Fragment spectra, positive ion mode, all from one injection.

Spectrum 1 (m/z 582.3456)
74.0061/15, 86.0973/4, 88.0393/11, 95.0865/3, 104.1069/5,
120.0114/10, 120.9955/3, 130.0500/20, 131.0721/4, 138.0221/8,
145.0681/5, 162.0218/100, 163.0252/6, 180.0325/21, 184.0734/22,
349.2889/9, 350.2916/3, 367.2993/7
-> Ranked ion formulas (unconfirmed): C31H52NO7S+ (score 0.35, explains 96%). Small ions: 130.0500 C5H8NO3+, 104.1069 C5H14NO+, 88.0393 C3H6NO2+. Observed at 267 s.

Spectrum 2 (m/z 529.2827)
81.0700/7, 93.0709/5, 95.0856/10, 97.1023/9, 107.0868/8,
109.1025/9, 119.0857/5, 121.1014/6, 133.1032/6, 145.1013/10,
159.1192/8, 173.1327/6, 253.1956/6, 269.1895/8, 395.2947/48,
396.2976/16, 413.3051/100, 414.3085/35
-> Ion formula C27H45O8S+; adduct and structure open. Observed at 268 s.

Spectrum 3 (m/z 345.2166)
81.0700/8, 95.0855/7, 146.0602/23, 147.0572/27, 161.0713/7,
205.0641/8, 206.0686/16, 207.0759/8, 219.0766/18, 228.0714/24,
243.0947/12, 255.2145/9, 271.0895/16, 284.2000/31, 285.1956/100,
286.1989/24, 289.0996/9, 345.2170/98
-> C20H29N2O3+; most likely C20H28N2O3 as [M+H]+. No structure assigned. This scan alone may not settle the call. Observed at 269 s.
Peak formulas, by exact mass: 81.0700 C6H9+; 95.0855 C7H11+; 146.0602 C9H8NO+ loss of C11H21NO2; 161.0713 C9H9N2O+ loss of C11H20O2; 206.0686 C10H10N2O3+•; 207.0759 C10H11N2O3+ loss of C10H18; 219.0766 C11H11N2O3+ loss of C9H18; 284.2000 C19H26NO+ loss of CH3NO2; 285.1956 C18H25N2O+ loss of C2H4O2; 345.2170 C20H29N2O3+ (precursor)

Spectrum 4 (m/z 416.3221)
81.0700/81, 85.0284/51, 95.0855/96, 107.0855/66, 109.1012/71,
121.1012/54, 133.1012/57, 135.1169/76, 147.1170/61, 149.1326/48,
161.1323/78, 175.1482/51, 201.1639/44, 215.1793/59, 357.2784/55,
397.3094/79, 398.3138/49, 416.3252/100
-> C27H43O3+; most likely C27H46O5 as [M+H-2H2O]+. No structure assigned. Likely class: Steroids and steroid derivatives. What was isolated is the M+1 isotope of that ion. Observed at 271 s.

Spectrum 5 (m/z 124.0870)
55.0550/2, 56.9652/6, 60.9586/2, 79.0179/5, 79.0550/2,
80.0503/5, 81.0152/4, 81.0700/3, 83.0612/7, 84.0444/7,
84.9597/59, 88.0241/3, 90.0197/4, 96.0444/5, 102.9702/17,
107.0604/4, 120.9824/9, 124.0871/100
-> Ion formula probably C6H10N3+. Observed at 271 s.

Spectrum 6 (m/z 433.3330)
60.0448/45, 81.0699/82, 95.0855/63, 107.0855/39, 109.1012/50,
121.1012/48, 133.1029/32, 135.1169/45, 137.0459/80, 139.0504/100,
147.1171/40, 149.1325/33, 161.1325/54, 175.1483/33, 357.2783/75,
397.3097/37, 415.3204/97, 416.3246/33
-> Ion formula probably C27H45O4+. Observed at 271 s.
Peak formulas, by exact mass: 81.0699 C6H9+; 95.0855 C7H11+; 107.0855 C8H11+; 109.1012 C8H13+; 121.1012 C9H13+; 135.1169 C10H15+; 147.1171 C11H15+; 149.1325 C11H17+; 161.1325 C12H17+; 175.1483 C13H19+; 357.2783 C24H37O2+ loss of C3H8O2; 397.3097 C27H41O2+ loss of 2 H2O; 415.3204 C27H43O3+ loss of H2O

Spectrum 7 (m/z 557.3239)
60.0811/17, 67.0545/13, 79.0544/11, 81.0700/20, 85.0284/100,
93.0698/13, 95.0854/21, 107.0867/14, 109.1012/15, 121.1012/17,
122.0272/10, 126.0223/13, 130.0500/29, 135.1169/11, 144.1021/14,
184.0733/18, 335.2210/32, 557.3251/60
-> Small ions: 135.1169 C10H15+, 130.0500 C5H8NO3+, 121.1012 C9H13+, 109.1012 C8H13+, 107.0867 C8H11+, 95.0854 C7H11+, 93.0698 C7H9+, 85.0284 C4H5O2+, 81.0700 C6H9+, 79.0544 C6H7+, 67.0545 C5H7+, 60.0811 C3H10N+. Observed at 272 s.

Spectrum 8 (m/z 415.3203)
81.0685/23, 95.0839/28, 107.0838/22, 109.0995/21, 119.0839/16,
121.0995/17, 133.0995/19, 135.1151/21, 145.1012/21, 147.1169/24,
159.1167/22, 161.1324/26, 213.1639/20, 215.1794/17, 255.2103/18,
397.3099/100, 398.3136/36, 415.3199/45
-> C27H43O3+; most likely C27H46O5 as [M+H-2H2O]+. No structure assigned. Likely class: Steroids and steroid derivatives. Observed at 272 s.
Peak formulas, by exact mass: 145.1012 C11H13+; 147.1169 C11H15+; 159.1167 C12H15+; 161.1324 C12H17+; 213.1639 C16H21+; 215.1794 C16H23+; 255.2103 C19H27+ loss of C8H16O3; 397.3099 C27H41O2+ loss of H2O; 415.3199 C27H43O3+ (precursor)
Structure candidates for C27H46O5 [M+H-2H2O]+, most likely first: 0.09 CC(CCCC(C)C1CC(O)C2C3C(O)CC4CC(O)CCC4(C)C3CCC12C)C(=O)O; 0.05 CC(CCCC(C)C1C(O)CC2C3C(O)CC4CC(O)CCC4(C)C3CCC21C)C(=O)O; 0.05 trihydroxycholestanoic acid, CC(CCCC(C)C1CCC2C3C(O)CC4CC(O)CCC4(C)C3CC(O)C12C)C(=O)O; 0.81 none of these

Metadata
Organism: Mus musculus
MS platform: Q-Exactive
Preparation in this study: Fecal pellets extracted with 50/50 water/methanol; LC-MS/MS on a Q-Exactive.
Sample: latitude and longitude as deposited: 32.84 N, 117.26 W; medium: high-fat diet; extract: 50/50 water/methanol; cage: 2; material: feces; dose: 8 weeks; time: collection 16; setting: In chamber; genotype: LDLR knockout; treatment: intermittent hypoxia (IHH)
Data set: Mouse Fecal Metabolites
